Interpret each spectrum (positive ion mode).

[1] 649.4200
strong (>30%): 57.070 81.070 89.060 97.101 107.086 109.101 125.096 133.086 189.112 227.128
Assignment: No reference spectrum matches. No confident formula. Small ions: 109.101 C8H13+, 107.086 C8H11+, 97.101 C7H13+, 89.060 C4H9O2+, 81.070 C6H9+, 57.070 C4H9+. Commonly read as 89.060 (polyethylene glycol unit), though other structures fit. Eluted at 4.1 min.

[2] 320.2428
strong (>30%): 59.050 [C3H7O+] 81.070 [C6H9+] 93.070 [C7H9+] 97.065 [C6H9O+] 121.101 125.096 127.075 [C7H11O2+ loss of C9H23NO3] 141.091 [C8H13O2+ loss of C8H21NO3] 143.070 [C7H11O3+ loss of C9H23NO2] 167.107 [C10H15O2+ loss of C6H19NO3]
Assignment: A weak lead: FA 16:1;O3, C16H30O5, [M+NH4]+. Estimated probability 0.74. Eluted at 2.7 min.

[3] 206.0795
strong (>30%): 56.965 81.070 [C6H9+ loss of C3H4NNaO3] 84.960 95.085 [C7H11+ loss of C2H2NNaO3] 105.034 [C7H5O+ loss of C2H8NNaO2] 111.080 [C7H11O+ loss of C2H2NNaO2] 153.091 [C9H13O2+ loss of NNaO] 161.060 187.028 206.079 [C9H13NNaO3+ precursor]
Assignment: Tentative composition C9H13NNaO3+. This ion alone may not settle the call. Estimated probability 0.69. Eluted at 0.8 min.

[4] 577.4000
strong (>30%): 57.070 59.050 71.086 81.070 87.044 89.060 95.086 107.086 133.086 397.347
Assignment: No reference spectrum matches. No confident formula. Small ions: 107.086 C8H11+, 95.086 C7H11+, 89.060 C4H9O2+, 87.044 C4H7O2+, 81.070 C6H9+, 71.086 C5H11+, 59.050 C3H7O+, 57.070 C4H9+. Commonly read as 89.060 (polyethylene glycol unit), though other structures fit. Eluted at 5.2 min.

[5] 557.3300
strong (>30%): 59.050 [C3H7O+] 93.070 [C7H9+] 97.101 [C7H13+] 107.086 [C8H11+] 109.101 [C8H13+] 125.096 127.112 [C8H15O+] 143.107 [C8H15O2+] 153.091 [C9H13O2+] 189.112 [C9H17O4+]
Assignment: Tentative composition C29H49O10+. This ion alone may not settle the call. Estimated probability 0.72. Eluted at 3.8 min.

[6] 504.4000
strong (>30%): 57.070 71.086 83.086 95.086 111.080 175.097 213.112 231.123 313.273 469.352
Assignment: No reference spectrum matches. Candidate ion formulas, none certain: C26H54N3O6+ (score 0.23, explains 92%). Small ions: 95.086 C7H11+, 83.086 C6H11+, 71.086 C5H11+, 57.070 C4H9+. Eluted at 5.2 min.

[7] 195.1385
strong (>30%): 81.070 [C6H9+ loss of C6H10O2] 85.065 [C5H9O+ loss of C7H10O] 89.060 101.060 [C5H9O2+ loss of C7H10] 135.117 [C10H15+ loss of C2H4O2] 136.087 159.117 [C12H15+ loss of 2 H2O]
medium (5-30%): 93.070 [C7H9+ loss of C5H10O2] 133.086 151.112 [C10H15O+ loss of C2H4O]
Assignment: Likely formula C12H18O2 ([M+H]+, ion C12H19O2+). Estimated probability 0.75. Eluted at 6.0 min.

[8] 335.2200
strong (>30%): 89.060 133.086
medium (5-30%): 73.029 [C3H5O2+] 80.055 99.044 [C5H7O2+] 102.068 133.101 [C10H13+] 177.113 179.107 [C11H15O2+ loss of C9H16O2] 197.117 [C11H17O3+ loss of C9H14O]
Assignment: Likely formula C20H30O4 ([M+H]+, ion C20H31O4+). Estimated probability 0.86. Eluted at 2.2 min.
Candidates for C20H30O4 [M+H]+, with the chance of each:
- 0.26 Prostaglandin J2, CCCCCC(O)C=CC1C(=O)C=CC1CC=CCCCC(=O)O
- 0.74 none of these

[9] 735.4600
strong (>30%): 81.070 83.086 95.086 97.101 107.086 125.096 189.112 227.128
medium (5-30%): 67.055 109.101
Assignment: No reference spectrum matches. No confident formula. Small ions: 109.101 C8H13+, 107.086 C8H11+, 97.101 C7H13+, 95.086 C7H11+, 83.086 C6H11+, 81.070 C6H9+, 67.055 C5H7+. Eluted at 4.1 min.

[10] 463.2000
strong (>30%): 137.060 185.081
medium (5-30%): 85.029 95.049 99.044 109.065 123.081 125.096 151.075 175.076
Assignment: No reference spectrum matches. Candidate ion formulas, none certain: C21H35O9S+ (score 0.38, explains 96%). Small ions: 85.029 C4H5O2+. Eluted at 2.2 min.

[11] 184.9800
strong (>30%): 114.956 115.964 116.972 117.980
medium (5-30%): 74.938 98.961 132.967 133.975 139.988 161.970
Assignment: Reads as inorganic or metal-containing ion. Estimated probability 0.80. Eluted at 5.5 min.

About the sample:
Sample origin: Homo sapiens
Mass spectrometer: Q Exactive
Extract: ethanol-water (9:1)
Material: arm skin swab
Method: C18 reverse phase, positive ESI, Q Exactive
Time: day 1
